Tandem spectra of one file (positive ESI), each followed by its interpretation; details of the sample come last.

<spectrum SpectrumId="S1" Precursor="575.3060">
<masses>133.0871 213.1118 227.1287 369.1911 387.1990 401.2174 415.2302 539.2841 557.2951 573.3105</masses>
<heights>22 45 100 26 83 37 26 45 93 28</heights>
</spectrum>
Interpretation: Ion formula C28H47O12+; adduct and structure open. Class: Glycerolipids. Estimated probability 0.98. It comes off at 284 s.
Peaks: 213.1118 C11H17O4+; 369.1911 C19H29O7+; 387.1990 C19H31O8+ loss of C9H16O4; 401.2174 C20H33O8+ loss of C8H14O4; 415.2302 C21H35O8+ loss of C7H12O4; 539.2841 C28H43O10+ loss of 2 H2O; 557.2951 C28H45O11+ loss of H2O

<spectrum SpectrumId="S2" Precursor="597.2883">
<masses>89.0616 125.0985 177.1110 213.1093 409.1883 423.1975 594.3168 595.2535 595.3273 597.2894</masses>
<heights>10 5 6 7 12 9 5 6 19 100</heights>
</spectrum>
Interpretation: Best ion formula, uncertain: C28H46NaO12+. This scan alone may not settle the call. It comes off at 284 s.

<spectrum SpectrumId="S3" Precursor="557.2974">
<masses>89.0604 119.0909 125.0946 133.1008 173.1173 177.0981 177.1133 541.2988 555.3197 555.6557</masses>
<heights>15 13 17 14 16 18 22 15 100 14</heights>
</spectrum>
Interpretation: Best ion formula, uncertain: C28H45O11+. This ion alone may not settle the call. Some main peaks are unassigned, so the spectrum may be mixed. It comes off at 284 s.

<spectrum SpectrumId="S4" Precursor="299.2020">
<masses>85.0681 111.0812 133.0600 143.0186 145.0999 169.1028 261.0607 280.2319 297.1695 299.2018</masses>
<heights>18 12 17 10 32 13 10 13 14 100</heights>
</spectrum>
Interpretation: Best ion formula, uncertain: C20H27O2+. This scan alone may not settle the call. It comes off at 285 s.

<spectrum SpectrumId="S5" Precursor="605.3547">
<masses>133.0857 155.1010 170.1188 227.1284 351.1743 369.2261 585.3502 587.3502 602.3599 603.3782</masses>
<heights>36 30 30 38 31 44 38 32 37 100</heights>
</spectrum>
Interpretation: Best ion formula, uncertain: C30H53O12+. This scan alone may not settle the call. It comes off at 287 s.

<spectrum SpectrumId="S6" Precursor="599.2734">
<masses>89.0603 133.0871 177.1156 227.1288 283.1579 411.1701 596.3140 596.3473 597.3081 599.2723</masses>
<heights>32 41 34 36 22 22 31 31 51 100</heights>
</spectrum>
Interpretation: Unassigned. It comes off at 289 s.

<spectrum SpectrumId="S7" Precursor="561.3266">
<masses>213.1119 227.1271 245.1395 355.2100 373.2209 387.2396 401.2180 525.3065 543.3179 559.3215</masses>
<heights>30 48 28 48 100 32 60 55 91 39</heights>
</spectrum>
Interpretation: Best ion formula, uncertain: C28H49O11+. It comes off at 290 s.
Peaks: 213.1119 C11H17O4+; 227.1271 C12H19O4+; 355.2100 C19H31O6+; 373.2209 C19H33O7+ loss of C9H16O4; 401.2180 C20H33O8+ loss of C8H16O3; 525.3065 C28H45O9+ loss of 2 H2O; 543.3179 C28H47O10+ loss of H2O

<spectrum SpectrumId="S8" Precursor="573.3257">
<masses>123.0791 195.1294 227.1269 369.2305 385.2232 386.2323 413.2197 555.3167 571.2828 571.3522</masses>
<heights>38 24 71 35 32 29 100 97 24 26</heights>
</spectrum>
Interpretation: Best ion formula, uncertain: C29H49O11+. This ion alone may not settle the call. It comes off at 290 s.

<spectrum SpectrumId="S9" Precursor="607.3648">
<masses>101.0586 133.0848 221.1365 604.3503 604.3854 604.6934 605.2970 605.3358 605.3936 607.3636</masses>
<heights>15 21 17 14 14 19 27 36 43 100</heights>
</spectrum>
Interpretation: Best ion formula, uncertain: C28H56NaO12+. This ion alone may not settle the call. It comes off at 291 s.

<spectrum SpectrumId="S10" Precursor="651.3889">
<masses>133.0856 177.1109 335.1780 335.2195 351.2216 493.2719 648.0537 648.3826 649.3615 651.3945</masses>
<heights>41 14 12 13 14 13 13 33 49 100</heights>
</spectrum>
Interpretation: Best ion formula, uncertain: C36H59O8S+. This scan alone may not settle the call. It comes off at 291 s.

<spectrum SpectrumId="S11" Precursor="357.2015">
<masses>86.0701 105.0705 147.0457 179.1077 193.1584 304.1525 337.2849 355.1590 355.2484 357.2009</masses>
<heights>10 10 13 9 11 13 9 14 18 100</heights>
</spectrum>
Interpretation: Best ion formula, uncertain: C20H30NaO4+. This scan alone may not settle the call. It comes off at 292 s.

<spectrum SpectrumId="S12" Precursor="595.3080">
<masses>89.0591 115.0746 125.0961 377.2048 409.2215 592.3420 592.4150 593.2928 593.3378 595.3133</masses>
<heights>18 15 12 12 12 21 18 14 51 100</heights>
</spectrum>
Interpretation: Small ions: 125.0961 C8H13O+, 89.0591 C4H9O2+. Commonly read as 89.0591 (polyethylene glycol unit), though other structures fit. It comes off at 293 s.

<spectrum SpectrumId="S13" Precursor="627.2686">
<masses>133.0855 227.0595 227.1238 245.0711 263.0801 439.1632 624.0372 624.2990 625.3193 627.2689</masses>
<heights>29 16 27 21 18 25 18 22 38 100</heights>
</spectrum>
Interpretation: Best ion formula, uncertain: C36H39N2O8+. This ion alone may not settle the call. Estimated probability 0.73. It comes off at 293 s.
Peaks: 227.1238 C7H19N2O6+; 245.0711 C16H9N2O+; 263.0801 C16H11N2O2+; 439.1632 C27H23N2O4+ loss of C9H16O4; 627.2689 precursor

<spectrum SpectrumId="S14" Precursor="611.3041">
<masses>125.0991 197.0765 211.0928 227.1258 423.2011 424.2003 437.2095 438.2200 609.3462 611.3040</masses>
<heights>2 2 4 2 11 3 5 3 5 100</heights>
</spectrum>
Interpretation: Ion formula C29H48NaO12+; adduct and structure open. This scan alone may not settle the call. It comes off at 294 s.

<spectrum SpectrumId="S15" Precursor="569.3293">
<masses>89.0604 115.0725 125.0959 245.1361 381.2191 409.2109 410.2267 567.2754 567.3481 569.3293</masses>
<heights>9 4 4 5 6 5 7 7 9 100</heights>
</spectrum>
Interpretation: Best ion formula, uncertain: C30H49O10+. This scan alone may not settle the call. It comes off at 294 s.

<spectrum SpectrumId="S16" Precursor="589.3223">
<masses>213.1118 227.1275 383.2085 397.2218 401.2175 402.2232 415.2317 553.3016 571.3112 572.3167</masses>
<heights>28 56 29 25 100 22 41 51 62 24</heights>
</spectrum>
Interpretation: Best ion formula, uncertain: C29H49O12+. It comes off at 295 s.
Peaks: 213.1118 C11H17O4+; 227.1275 C12H19O4+; 397.2218 C21H33O7+ loss of C8H16O5; 401.2175 C20H33O8+ loss of C9H16O4; 415.2317 C21H35O8+ loss of C8H14O4; 553.3016 C29H45O10+ loss of 2 H2O; 571.3112 C29H47O11+ loss of H2O

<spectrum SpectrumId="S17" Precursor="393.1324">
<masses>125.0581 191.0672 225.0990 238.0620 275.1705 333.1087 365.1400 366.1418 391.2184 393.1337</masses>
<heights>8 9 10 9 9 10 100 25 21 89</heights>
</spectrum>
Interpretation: Best ion formula, uncertain: C23H21O6+. It comes off at 296 s.

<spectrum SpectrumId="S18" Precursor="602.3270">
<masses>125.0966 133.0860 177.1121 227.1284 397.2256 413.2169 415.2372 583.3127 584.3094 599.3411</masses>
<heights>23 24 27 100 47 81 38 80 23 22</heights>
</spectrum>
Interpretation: Small ions: 133.0860 C6H13O3+. Commonly read as 133.0860 (polyethylene glycol unit), though other structures fit. It comes off at 296 s.

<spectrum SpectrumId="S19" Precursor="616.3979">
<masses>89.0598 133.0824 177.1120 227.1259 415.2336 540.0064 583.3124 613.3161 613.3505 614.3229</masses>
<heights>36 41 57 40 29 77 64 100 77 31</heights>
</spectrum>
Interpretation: Small ions: 89.0598 C4H9O2+. Commonly read as 89.0598 (polyethylene glycol unit), though other structures fit. It comes off at 296 s.

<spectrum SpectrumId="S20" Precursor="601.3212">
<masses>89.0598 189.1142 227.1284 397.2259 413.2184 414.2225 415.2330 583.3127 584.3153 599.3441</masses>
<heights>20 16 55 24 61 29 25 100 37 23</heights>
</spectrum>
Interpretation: Best ion formula, uncertain: C30H49O12+. This scan alone may not settle the call. Estimated probability 0.81. It comes off at 297 s.
Peaks: 89.0598 C4H9O2+; 227.1284 C12H19O4+; 415.2330 C21H35O8+ loss of C9H14O4; 583.3127 C30H47O11+ loss of H2O

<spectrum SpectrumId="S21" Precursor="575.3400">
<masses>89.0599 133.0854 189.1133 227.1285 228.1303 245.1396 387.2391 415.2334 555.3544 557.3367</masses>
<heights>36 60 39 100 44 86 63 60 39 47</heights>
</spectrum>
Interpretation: Best ion formula, uncertain: C29H51O11+. This scan alone may not settle the call. It comes off at 297 s.

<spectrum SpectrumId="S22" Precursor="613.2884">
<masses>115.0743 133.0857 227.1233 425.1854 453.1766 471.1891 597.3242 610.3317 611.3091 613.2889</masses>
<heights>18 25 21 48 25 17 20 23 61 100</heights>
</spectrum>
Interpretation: Small ions: 133.0857 C6H13O3+. Commonly read as 133.0857 (polyethylene glycol unit), though other structures fit. It comes off at 299 s.

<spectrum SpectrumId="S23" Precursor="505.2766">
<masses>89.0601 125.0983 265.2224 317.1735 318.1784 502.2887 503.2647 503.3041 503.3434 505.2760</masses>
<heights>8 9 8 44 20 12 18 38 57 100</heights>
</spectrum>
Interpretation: Best ion formula, uncertain: C28H41O8+. This scan alone may not settle the call. It comes off at 299 s.

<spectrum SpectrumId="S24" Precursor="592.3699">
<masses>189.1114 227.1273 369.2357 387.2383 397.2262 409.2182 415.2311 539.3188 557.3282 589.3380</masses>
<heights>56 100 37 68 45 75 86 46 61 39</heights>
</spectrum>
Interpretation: Ion formula C29H54NO11+; adduct and structure open. This scan alone may not settle the call. It comes off at 300 s.

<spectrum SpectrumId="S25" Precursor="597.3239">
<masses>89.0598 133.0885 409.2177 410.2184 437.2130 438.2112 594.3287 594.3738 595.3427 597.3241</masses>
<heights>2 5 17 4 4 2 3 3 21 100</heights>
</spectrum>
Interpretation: Ion formula C29H50NaO11+; adduct and structure open. This scan alone may not settle the call. It comes off at 301 s.

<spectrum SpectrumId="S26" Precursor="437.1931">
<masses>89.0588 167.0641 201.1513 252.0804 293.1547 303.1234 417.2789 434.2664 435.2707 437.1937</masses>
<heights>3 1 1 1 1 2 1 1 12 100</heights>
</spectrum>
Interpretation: Best ion formula, uncertain: C24H30NaO6+. This scan alone may not settle the call. It comes off at 302 s.

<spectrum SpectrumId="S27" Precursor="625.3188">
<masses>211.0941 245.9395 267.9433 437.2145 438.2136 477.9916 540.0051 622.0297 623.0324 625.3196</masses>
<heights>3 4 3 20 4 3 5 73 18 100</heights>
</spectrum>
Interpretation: Best ion formula, uncertain: C30H50NaO12+. This ion alone may not settle the call. It comes off at 304 s.

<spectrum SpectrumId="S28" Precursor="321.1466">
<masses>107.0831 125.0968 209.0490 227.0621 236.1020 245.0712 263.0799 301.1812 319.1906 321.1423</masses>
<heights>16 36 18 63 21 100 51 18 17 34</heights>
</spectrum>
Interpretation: Unassigned. It comes off at 304 s.

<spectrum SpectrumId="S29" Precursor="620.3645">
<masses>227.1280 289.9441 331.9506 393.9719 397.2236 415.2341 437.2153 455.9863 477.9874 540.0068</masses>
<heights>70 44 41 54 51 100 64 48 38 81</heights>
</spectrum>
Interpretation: Ion formula C30H54NO12+; adduct and structure open. This scan alone may not settle the call. Some main peaks are unassigned, so the spectrum may be mixed. It comes off at 305 s.

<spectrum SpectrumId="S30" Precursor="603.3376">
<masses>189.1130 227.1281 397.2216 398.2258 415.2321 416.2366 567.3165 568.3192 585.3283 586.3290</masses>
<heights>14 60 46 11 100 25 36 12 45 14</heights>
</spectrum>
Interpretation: Best ion formula, uncertain: C30H51O12+. It comes off at 305 s.
Peaks: 227.1281 C12H19O4+; 397.2216 C21H33O7+; 415.2321 C21H35O8+ loss of C9H16O4; 567.3165 C30H47O10+ loss of 2 H2O; 585.3283 C30H49O11+ loss of H2O

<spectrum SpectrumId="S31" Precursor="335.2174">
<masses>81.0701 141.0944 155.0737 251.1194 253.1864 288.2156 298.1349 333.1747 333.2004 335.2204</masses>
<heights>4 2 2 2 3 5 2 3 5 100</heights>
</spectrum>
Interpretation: Best ion formula, uncertain: C18H32NaO4+. This scan alone may not settle the call. It comes off at 306 s.

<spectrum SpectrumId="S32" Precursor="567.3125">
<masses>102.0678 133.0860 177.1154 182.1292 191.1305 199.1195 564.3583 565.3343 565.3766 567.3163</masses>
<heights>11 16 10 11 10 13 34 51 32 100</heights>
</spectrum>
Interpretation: Small ions: 133.0860 C6H13O3+. Commonly read as 133.0860 (polyethylene glycol unit), though other structures fit. It comes off at 307 s.

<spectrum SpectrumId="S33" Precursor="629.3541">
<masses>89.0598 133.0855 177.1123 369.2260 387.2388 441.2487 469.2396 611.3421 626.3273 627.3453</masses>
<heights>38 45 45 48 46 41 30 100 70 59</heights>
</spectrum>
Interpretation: Losses from the precursor: H2O to 611.3421. Small ions: 133.0855 C6H13O3+, 89.0598 C4H9O2+. Commonly read as 133.0855 (polyethylene glycol unit), 89.0598 (polyethylene glycol unit), though other structures fit. It comes off at 309 s.

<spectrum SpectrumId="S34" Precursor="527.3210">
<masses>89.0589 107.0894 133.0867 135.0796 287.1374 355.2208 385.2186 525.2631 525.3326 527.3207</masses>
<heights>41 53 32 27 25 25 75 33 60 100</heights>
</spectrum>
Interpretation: Best ion formula, uncertain: C28H47O9+. This scan alone may not settle the call. It comes off at 309 s.
